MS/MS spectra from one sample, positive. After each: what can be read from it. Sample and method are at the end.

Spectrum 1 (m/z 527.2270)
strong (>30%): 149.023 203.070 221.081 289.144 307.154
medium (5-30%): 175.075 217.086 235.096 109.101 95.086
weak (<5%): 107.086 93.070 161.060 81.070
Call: Best ion formula, uncertain: C29H35O9+. Estimated probability 0.63. Eluted at 5.4 min.
Assigned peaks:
  307.154 C17H23O5+
  289.144 C17H21O4+
  235.096 C13H15O4+
  221.081 C12H13O4+
  217.086 C13H13O3+
  203.070 C12H11O3+
  175.075 C11H11O2+
  161.060 C10H9O2+
  149.023 C8H5O3+
  109.101 C8H13+
  107.086 C8H11+
  95.086 C7H11+
  93.070 C7H9+
  81.070 C6H9+

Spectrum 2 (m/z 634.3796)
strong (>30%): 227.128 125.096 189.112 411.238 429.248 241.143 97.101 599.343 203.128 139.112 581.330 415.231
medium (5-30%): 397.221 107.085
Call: Best ion formula, uncertain: C31H56NO12+. Eluted at 5.4 min.
Assigned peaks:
  599.343 C31H51O11+ (H2O + NH3 lost)
  581.330 C31H49O10+ (2 H2O + NH3 lost)
  429.248 C22H37O8+
  415.231 C21H35O8+
  411.238 C22H35O7+
  397.221 C21H33O7+
  241.143 C13H21O4+
  227.128 C12H19O4+
  203.128 C10H19O4+
  189.112 C9H17O4+
  139.112 C9H15O+
  107.085 C8H11+
  97.101 C7H13+

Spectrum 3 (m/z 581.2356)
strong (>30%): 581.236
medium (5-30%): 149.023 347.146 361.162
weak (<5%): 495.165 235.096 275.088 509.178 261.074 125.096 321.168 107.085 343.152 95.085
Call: C30H38NaO10+; most likely C30H38O10 as [M+Na]+. No structure assigned. This ion alone may not settle the call. Estimated probability 0.72. Eluted at 5.4 min.
Assigned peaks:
  581.236 C30H38NaO10+ (precursor)
  509.178 C26H30NaO9+ (C4H8O lost)
  361.162 C18H26NaO6+
  347.146 C17H24NaO6+
  343.152 C18H24NaO5+
  321.168 C16H26NaO5+
  275.088 C13H16NaO5+
  261.074 C12H14NaO5+
  235.096 C13H15O4+
  149.023 C8H5O3+
  107.085 C8H11+
  95.085 C7H11+

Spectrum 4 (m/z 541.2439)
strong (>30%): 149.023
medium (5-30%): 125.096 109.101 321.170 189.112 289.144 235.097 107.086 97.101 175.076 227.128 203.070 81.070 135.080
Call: Candidate ion formulas, none certain: C30H37O9+, score 0.73; C31H41O4S2+, score 0.10. Assuming C30H37O9+: peaks explained: 321.170 C18H25O5+, 289.144 C17H21O4+, 235.097 C13H15O4+, 227.128 C12H19O4+, 203.070 C12H11O3+, 189.112 C9H17O4+, 175.076 C11H11O2+, 149.023 C8H5O3+, 109.101 C8H13+, 107.086 C8H11+, 97.101 C7H13+, 81.070 C6H9+. Eluted at 5.4 min.

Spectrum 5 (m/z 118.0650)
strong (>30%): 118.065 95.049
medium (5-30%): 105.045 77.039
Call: Best ion formula, uncertain: C8H8N+. Eluted at 5.4 min.

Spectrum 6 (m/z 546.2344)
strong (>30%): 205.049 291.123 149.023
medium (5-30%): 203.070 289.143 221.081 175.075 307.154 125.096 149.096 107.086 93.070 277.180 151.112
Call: Fragments with one fitting formula: 151.112 C10H15O+, 107.086 C8H11+, 93.070 C7H9+. Candidate ion formulas, none certain: C28H36NO10+, score 0.47. Eluted at 5.4 min.

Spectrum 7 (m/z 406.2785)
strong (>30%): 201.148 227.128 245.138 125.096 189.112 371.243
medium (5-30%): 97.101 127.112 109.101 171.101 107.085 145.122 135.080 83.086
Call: Best ion formula, uncertain: C20H40NO7+. Eluted at 5.4 min.
Assigned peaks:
  371.243 C20H35O6+ (H2O + NH3 lost)
  245.138 C12H21O5+
  201.148 C11H21O3+
  189.112 C9H17O4+
  171.101 C9H15O3+
  145.122 C8H17O2+
  127.112 C8H15O+
  109.101 C8H13+
  107.085 C8H11+
  97.101 C7H13+
  83.086 C6H11+

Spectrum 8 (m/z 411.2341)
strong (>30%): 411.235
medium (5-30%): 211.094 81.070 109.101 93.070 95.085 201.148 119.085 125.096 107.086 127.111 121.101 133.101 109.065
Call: Best ion formula, uncertain: C20H36NaO7+. Eluted at 5.5 min.
Assigned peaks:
  411.235 C20H36NaO7+ (precursor)
  211.094 C9H16NaO4+
  201.148 C11H21O3+
  127.111 C8H15O+
  119.085 C9H11+
  109.101 C8H13+
  109.065 C7H9O+
  107.086 C8H11+
  95.085 C7H11+
  93.070 C7H9+
  81.070 C6H9+

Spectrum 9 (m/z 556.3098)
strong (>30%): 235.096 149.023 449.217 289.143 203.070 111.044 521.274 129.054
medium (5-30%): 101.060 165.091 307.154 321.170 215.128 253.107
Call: C28H46NO10+; most likely C28H42O10 as [M+NH4]+. No structure assigned. Estimated probability 0.77. Eluted at 5.5 min.
Assigned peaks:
  521.274 C28H41O9+ (H2O + NH3 lost)
  321.170 C18H25O5+
  307.154 C17H23O5+
  289.143 C17H21O4+
  253.107 C13H17O5+
  235.096 C13H15O4+
  215.128 C11H19O4+
  203.070 C12H11O3+
  165.091 C10H13O2+
  149.023 C8H5O3+
  129.054 C6H9O3+
  111.044 C6H7O2+
  101.060 C5H9O2+

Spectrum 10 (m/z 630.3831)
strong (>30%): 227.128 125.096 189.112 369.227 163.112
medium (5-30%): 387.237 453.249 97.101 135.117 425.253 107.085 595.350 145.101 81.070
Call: C32H56NO11+; most likely C32H52O11 as [M+NH4]+. No structure assigned. Estimated probability 0.75. Eluted at 5.5 min.
Assigned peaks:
  595.350 C32H51O10+ (H2O + NH3 lost)
  453.249 C24H37O8+
  425.253 C23H37O7+
  387.237 C20H35O7+
  369.227 C20H33O6+
  227.128 C12H19O4+
  189.112 C9H17O4+
  163.112 C11H15O+
  145.101 C11H13+
  135.117 C10H15+
  107.085 C8H11+
  97.101 C7H13+
  81.070 C6H9+

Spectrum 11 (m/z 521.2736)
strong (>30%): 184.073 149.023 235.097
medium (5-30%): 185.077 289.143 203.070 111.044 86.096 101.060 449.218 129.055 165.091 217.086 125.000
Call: Fragments with one fitting formula: 129.055 C6H9O3+, 111.044 C6H7O2+, 101.060 C5H9O2+, 86.096 C5H12N+. Eluted at 5.5 min.

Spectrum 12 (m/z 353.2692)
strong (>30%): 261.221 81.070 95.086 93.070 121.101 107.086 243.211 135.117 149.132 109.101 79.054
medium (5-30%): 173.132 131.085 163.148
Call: Tentatively the lipid MG 18:3 (C21H36O4, [M+H]+). Estimated probability 0.57. Eluted at 5.5 min.
Assigned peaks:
  261.221 C18H29O+ (C3H8O3 lost)
  243.211 C18H27+
  173.132 C13H17+
  163.148 C12H19+
  149.132 C11H17+
  135.117 C10H15+
  131.085 C10H11+
  109.101 C8H13+
  107.086 C8H11+
  95.086 C7H11+
  93.070 C7H9+
  81.070 C6H9+
  79.054 C6H7+

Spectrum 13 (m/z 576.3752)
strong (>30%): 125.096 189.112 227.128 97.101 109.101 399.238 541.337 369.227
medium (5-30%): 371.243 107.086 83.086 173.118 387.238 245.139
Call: Best ion formula, uncertain: C29H54NO10+. Eluted at 5.5 min.
Assigned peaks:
  541.337 C29H49O9+ (H2O + NH3 lost)
  399.238 C21H35O7+
  387.238 C20H35O7+
  371.243 C20H35O6+
  369.227 C20H33O6+
  245.139 C12H21O5+
  227.128 C12H19O4+
  189.112 C9H17O4+
  173.118 C9H17O3+
  109.101 C8H13+
  107.086 C8H11+
  97.101 C7H13+
  83.086 C6H11+

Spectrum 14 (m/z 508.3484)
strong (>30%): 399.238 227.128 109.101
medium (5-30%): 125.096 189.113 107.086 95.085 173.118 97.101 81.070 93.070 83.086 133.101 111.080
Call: Best ion formula, uncertain: C25H50NO9+. Estimated probability 0.62. Eluted at 5.5 min.
Assigned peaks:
  227.128 C12H19O4+
  189.113 C9H17O4+
  173.118 C9H17O3+
  111.080 C7H11O+
  109.101 C8H13+
  107.086 C8H11+
  97.101 C7H13+
  95.085 C7H11+
  93.070 C7H9+
  83.086 C6H11+
  81.070 C6H9+

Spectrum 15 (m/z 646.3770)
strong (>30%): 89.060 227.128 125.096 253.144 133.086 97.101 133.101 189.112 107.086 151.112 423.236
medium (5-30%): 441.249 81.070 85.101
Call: Fragments with one fitting formula: 151.112 C10H15O+, 107.086 C8H11+, 97.101 C7H13+, 89.060 C4H9O2+, 85.101 C6H13+, 81.070 C6H9+. Often a marker: 89.060 (polyethylene glycol unit); isomers are possible. Candidate ion formulas, none certain: C32H56NO12+, score 0.10. Eluted at 5.5 min.

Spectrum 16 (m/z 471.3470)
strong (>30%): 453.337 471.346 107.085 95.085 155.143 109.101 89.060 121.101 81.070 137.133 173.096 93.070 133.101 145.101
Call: C30H47O4+; most likely C30H46O4 as [M+H]+. No structure assigned. Estimated probability 0.83. Eluted at 5.5 min.
Assigned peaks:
  471.346 C30H47O4+ (precursor)
  453.337 C30H45O3+ (H2O lost)
  173.096 C12H13O+
  155.143 C10H19O+
  145.101 C11H13+
  137.133 C10H17+
  109.101 C8H13+
  107.085 C8H11+
  95.085 C7H11+
  93.070 C7H9+
  81.070 C6H9+
Chance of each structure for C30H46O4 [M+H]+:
  CC(C)C(=O)CCC(C)C1CCC2(C)C3=C(C(=O)CC12C)C1(C)CCC(O)C(C)(C)C1CC3=O 0.11
  11-Keto-beta-boswellic acid, CC1CCC2(C)CCC3(C)C(=CC(=O)C4C5(C)CCC(O)C(C)(C(=O)O)C5CCC43C)C2C1C 0.04
  not listed 0.85

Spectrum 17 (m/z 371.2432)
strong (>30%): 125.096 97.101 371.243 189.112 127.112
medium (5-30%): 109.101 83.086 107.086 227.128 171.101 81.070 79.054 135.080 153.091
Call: C20H35O6+; most likely C20H34O6 as [M+H]+. No structure assigned. Estimated probability 0.81. Eluted at 5.5 min.
Assigned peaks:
  371.243 C20H35O6+ (precursor)
  227.128 C12H19O4+
  189.112 C9H17O4+
  171.101 C9H15O3+
  153.091 C9H13O2+
  127.112 C8H15O+
  109.101 C8H13+
  107.086 C8H11+
  97.101 C7H13+
  83.086 C6H11+
  81.070 C6H9+
  79.054 C6H7+

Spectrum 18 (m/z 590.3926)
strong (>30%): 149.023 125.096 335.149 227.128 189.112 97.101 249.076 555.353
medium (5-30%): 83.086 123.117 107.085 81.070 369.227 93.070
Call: Fragments with one fitting formula: 123.117 C9H15+, 107.085 C8H11+, 97.101 C7H13+, 93.070 C7H9+, 83.086 C6H11+, 81.070 C6H9+. Eluted at 5.5 min.

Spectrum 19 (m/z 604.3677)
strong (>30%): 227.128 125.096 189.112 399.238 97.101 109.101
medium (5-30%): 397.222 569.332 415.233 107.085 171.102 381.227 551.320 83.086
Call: Best ion formula, uncertain: C30H54NO11+. Eluted at 5.6 min.
Assigned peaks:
  569.332 C30H49O10+ (H2O + NH3 lost)
  551.320 C30H47O9+ (2 H2O + NH3 lost)
  415.233 C21H35O8+
  399.238 C21H35O7+
  397.222 C21H33O7+
  381.227 C21H33O6+
  227.128 C12H19O4+
  189.112 C9H17O4+
  171.102 C9H15O3+
  109.101 C8H13+
  107.085 C8H11+
  97.101 C7H13+
  83.086 C6H11+

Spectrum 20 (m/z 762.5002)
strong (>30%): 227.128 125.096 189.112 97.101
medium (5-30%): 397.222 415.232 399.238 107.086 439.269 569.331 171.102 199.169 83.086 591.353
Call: C39H72NO13+; most likely C39H68O13 as [M+NH4]+. No structure assigned. Estimated probability 0.75. Eluted at 5.6 min.
Assigned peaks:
  439.269 C24H39O7+
  415.232 C21H35O8+
  399.238 C21H35O7+
  397.222 C21H33O7+
  227.128 C12H19O4+
  199.169 C12H23O2+
  189.112 C9H17O4+
  171.102 C9H15O3+
  107.086 C8H11+
  97.101 C7H13+
  83.086 C6H11+

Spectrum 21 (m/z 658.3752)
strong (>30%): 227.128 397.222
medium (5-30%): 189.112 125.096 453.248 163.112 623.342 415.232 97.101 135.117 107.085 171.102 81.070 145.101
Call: Fragments with one fitting formula: 171.102 C9H15O3+, 163.112 C11H15O+, 145.101 C11H13+, 135.117 C10H15+, 107.085 C8H11+, 97.101 C7H13+, 81.070 C6H9+. Eluted at 5.6 min.

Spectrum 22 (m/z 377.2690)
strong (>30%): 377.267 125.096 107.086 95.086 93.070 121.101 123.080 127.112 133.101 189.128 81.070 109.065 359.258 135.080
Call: Best ion formula, uncertain: C23H37O4+. A better scan would help confirm this. Estimated probability 0.80. Eluted at 5.6 min.
Assigned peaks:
  377.267 C23H37O4+ (precursor)
  359.258 C23H35O3+ (H2O lost)
  189.128 C13H17O+
  127.112 C8H15O+
  109.065 C7H9O+
  107.086 C8H11+
  95.086 C7H11+
  93.070 C7H9+
  81.070 C6H9+

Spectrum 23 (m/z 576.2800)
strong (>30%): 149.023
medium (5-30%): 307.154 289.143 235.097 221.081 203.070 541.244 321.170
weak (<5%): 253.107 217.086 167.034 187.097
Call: C30H42NO10+; most likely C30H38O10 as [M+NH4]+. No structure assigned. Estimated probability 0.75. Eluted at 5.6 min.
Assigned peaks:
  541.244 C30H37O9+ (H2O + NH3 lost)
  321.170 C18H25O5+
  307.154 C17H23O5+
  289.143 C17H21O4+
  253.107 C13H17O5+
  235.097 C13H15O4+
  221.081 C12H13O4+
  217.086 C13H13O3+
  203.070 C12H11O3+
  149.023 C8H5O3+

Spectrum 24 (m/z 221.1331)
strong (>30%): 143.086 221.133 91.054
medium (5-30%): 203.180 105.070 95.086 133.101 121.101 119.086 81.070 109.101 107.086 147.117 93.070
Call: Best ion formula, uncertain: C17H17+. Estimated probability 0.88. Eluted at 5.6 min.
Assigned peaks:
  221.133 C17H17+ (precursor)
  143.086 C11H11+ (C6H6 lost)
  119.086 C9H11+
  107.086 C8H11+
  105.070 C8H9+
  95.086 C7H11+
  93.070 C7H9+
  91.054 C7H7+
  81.070 C6H9+

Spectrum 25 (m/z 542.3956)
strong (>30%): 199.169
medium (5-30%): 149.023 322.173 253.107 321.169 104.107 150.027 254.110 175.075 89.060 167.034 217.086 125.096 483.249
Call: Fragments with one fitting formula: 104.107 C5H14NO+, 89.060 C4H9O2+. Candidate ion formulas, none certain: C32H52N3O4+, score 0.12. Eluted at 5.6 min.

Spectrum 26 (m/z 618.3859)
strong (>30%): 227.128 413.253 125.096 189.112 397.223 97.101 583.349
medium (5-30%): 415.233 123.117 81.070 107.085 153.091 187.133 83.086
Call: Best ion formula, uncertain: C31H56NO11+. Eluted at 5.6 min.
Assigned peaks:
  583.349 C31H51O10+ (H2O + NH3 lost)
  415.233 C21H35O8+
  413.253 C22H37O7+
  397.223 C21H33O7+
  227.128 C12H19O4+
  189.112 C9H17O4+
  187.133 C10H19O3+
  153.091 C9H13O2+
  123.117 C9H15+
  107.085 C8H11+
  97.101 C7H13+
  83.086 C6H11+
  81.070 C6H9+

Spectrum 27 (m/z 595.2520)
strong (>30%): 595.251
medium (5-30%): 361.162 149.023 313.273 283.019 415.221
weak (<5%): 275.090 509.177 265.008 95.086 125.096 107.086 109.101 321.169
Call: Best ion formula, uncertain: C31H40NaO10+. Estimated probability 0.59. Eluted at 5.6 min.
Assigned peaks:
  595.251 C31H40NaO10+ (precursor)
  509.177 C26H30NaO9+ (C5H10O lost)
  361.162 C18H26NaO6+
  321.169 C18H25O5+
  275.090 C15H15O5+
  149.023 C8H5O3+
  109.101 C8H13+
  107.086 C8H11+
  95.086 C7H11+

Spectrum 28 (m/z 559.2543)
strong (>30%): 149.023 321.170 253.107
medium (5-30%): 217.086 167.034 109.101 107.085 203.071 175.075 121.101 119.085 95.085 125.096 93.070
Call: Best ion formula, uncertain: C30H39O10+. Estimated probability 0.61. Eluted at 5.6 min.
Assigned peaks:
  321.170 C18H25O5+
  253.107 C13H17O5+
  217.086 C13H13O3+
  203.071 C12H11O3+
  175.075 C11H11O2+
  167.034 C8H7O4+
  149.023 C8H5O3+
  119.085 C9H11+
  109.101 C8H13+
  107.085 C8H11+
  95.085 C7H11+
  93.070 C7H9+

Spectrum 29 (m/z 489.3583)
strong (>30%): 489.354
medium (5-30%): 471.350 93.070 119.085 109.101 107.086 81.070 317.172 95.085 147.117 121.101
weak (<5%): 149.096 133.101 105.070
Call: Fragments with one fitting formula: 149.096 C10H13O+, 147.117 C11H15+, 119.085 C9H11+, 109.101 C8H13+, 107.086 C8H11+, 105.070 C8H9+, 95.085 C7H11+, 93.070 C7H9+, 81.070 C6H9+. Candidate ion formulas, none certain: C31H45N4O+, score 0.13. Eluted at 5.6 min.

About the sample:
Species named by the depositors: Homo sapiens
MS platform: Q Exactive
Sample: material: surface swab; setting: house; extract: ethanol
Project: Homechem LCMS data
Keywords: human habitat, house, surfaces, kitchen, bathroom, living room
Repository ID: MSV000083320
